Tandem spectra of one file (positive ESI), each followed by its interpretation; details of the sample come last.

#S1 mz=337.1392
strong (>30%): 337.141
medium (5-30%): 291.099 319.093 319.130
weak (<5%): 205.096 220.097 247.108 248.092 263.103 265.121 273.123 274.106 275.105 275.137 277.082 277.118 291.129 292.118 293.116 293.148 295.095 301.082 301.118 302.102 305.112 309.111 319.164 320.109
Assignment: Precursor loses 2 H2O to 301.118, CO2 to 293.148. Formula: undetermined. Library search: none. RT 100 s.

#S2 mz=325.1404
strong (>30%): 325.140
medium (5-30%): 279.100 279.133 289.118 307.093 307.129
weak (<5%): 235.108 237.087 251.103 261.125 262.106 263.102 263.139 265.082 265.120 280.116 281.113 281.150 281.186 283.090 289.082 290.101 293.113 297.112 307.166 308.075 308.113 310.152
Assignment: Precursor loses NH3 to 308.113, H2O to 307.129, 2 H2O to 289.118, CH2O2 to 279.133. Formula: undetermined. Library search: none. RT 101 s.

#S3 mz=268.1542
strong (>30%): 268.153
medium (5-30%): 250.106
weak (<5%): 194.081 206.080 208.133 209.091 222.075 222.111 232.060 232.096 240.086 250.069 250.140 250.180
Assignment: Best ion formula, uncertain: C14H22NO4+. The call may need more than this one scan. RT 101 s.

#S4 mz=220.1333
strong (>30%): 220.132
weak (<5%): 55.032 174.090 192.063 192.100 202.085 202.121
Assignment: Ion formula C13H18NO2+; adduct and structure open. This scan alone may not settle the call. RT 102 s.

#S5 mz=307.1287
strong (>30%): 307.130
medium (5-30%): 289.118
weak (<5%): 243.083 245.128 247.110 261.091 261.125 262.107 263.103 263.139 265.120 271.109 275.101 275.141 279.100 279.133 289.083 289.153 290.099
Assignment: Precursor loses H2O to 289.118. Tentative formulas, best first: C15H19N2O5+ (score 0.94, explains 27%). The first would be C15H18N2O5 as [M+H]+. Assuming C15H19N2O5+: peaks explained: 289.118 C15H17N2O4+, 279.133 C14H19N2O4+, 275.101 C14H15N2O4+, 262.107 C14H16NO4+, 245.128 C14H17N2O2+. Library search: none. RT 104 s.

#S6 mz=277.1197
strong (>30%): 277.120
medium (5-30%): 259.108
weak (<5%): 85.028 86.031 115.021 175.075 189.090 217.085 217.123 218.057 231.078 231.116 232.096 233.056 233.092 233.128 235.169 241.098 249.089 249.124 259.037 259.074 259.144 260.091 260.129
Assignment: Probably not a sample metabolite as such: calcium adduct ion, CaC11H22N2O2Na+. RT 105 s.

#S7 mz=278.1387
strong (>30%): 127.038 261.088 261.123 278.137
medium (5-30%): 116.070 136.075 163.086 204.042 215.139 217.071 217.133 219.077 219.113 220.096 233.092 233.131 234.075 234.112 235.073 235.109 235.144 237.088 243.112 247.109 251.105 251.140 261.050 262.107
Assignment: Probably not a sample metabolite as such: calcium adduct ion, CaC9H24N3O4+. RT 106 s.

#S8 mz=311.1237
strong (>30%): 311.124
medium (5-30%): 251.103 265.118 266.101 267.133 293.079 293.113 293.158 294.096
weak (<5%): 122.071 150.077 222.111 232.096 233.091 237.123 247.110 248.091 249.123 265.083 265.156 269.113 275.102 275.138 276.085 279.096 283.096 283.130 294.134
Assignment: Precursor loses NH3 to 294.096, H2O to 293.113, CO2 to 267.133, CH2O2 to 265.118. Fragments with one fitting formula: 150.077 C6H8N5+, 122.071 C6H8N3+. Formula: undetermined. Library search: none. RT 106 s.

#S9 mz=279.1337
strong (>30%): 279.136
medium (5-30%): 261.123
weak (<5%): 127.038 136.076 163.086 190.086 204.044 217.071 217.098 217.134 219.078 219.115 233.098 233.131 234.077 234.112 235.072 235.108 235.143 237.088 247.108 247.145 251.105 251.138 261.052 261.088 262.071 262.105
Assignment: Precursor loses NH3 to 262.105, H2O to 261.123, CO2 to 235.143, CH3NO to 234.112. Fragments with one fitting formula: 127.038 C6H7O3+. Formula: undetermined. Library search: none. RT 107 s.

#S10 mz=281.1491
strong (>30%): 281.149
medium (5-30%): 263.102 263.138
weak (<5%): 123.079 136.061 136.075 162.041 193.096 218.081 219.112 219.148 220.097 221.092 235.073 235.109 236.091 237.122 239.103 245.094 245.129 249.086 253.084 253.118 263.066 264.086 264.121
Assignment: Ion formula C14H21N2O4+; adduct and structure open. Another ion of the same compound would help confirm this. RT 109 s.

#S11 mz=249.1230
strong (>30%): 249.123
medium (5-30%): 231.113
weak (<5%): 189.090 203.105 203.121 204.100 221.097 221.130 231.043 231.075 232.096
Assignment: Ion formula C13H17N2O3+; adduct and structure open. RT 109 s.

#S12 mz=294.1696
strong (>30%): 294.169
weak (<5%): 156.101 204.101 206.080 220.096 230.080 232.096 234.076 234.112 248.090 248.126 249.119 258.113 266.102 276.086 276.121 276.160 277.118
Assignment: Reads as metal adduct ion. This scan alone may not settle the call. RT 110 s.

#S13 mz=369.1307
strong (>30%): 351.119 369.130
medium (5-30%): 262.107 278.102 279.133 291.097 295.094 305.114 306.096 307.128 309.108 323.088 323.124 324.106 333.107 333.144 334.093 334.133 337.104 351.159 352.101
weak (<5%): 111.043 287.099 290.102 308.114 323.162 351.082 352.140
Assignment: Precursor loses H2O to 351.119, CH2O2 to 323.124, C2H4O2 to 309.108, CH2O2 + H2O to 305.114. Fragments with one fitting formula: 111.043 C6H7O2+. Formula: undetermined. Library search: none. RT 113 s.

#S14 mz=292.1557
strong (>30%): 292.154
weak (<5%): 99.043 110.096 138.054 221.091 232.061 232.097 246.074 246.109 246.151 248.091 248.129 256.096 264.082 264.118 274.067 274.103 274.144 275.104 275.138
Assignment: Precursor loses H2O to 274.144. Fragments with one fitting formula: 138.054 C7H8NO2+, 110.096 C7H12N+, 99.043 C5H7O2+. Formula: undetermined. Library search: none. RT 116 s.

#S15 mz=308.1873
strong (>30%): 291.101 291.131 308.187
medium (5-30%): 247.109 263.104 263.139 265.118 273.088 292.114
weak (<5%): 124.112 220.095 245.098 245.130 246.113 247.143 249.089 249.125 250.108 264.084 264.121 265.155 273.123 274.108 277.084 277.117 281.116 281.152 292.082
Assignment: Reads as metal adduct ion. RT 118 s.

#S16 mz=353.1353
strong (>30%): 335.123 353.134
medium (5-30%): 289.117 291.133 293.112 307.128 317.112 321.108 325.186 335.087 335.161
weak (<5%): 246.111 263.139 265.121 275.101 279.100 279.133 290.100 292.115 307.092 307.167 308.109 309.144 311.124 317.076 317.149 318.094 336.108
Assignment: Precursor loses H2O to 335.123, CH4O to 321.108, CO2 to 309.144, C2H4O2 to 293.112. Formula: undetermined. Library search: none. RT 121 s.

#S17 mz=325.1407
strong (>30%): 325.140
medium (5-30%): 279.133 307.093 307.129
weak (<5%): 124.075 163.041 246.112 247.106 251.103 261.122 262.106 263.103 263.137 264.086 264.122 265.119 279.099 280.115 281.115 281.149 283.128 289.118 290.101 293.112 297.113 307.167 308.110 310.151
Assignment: Precursor loses H2O to 307.129, CH4O to 293.112, 2 H2O to 289.118, CH2O2 to 279.133. Formula: undetermined. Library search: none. RT 123 s.

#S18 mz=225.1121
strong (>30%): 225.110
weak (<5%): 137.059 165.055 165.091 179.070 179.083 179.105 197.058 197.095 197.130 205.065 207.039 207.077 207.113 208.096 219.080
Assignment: Best ion formula, uncertain: C12H17O4+. The call may need more than this one scan. RT 125 s.

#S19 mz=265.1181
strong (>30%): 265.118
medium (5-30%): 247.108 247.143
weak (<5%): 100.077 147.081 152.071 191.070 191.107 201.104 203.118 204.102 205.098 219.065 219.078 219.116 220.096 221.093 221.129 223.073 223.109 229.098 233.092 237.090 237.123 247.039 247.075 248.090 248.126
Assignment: Best ion formula, uncertain: C13H17N2O4+. The call may need more than this one scan. RT 125 s.
Peak formulas, by exact mass: 203.118: C12H15N2O+ (CH2O3 lost); 219.065: C12H11O4+ (CH6N2 lost); 220.096: C12H14NO3+ (CH3NO lost); 237.123: C12H17N2O3+ (CO lost); 247.108: C13H15N2O3+ (H2O lost); 248.090: C13H14NO4+ (NH3 lost); 265.118: C13H17N2O4+ precursor

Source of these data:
Source given for the study: environmental samples
Acquired on: LTQ Orbitrap Elite
Setting: coastal pier, diel sampling
Extract: PPL solid-phase extraction
Material: seawater dissolved organic matter
Method: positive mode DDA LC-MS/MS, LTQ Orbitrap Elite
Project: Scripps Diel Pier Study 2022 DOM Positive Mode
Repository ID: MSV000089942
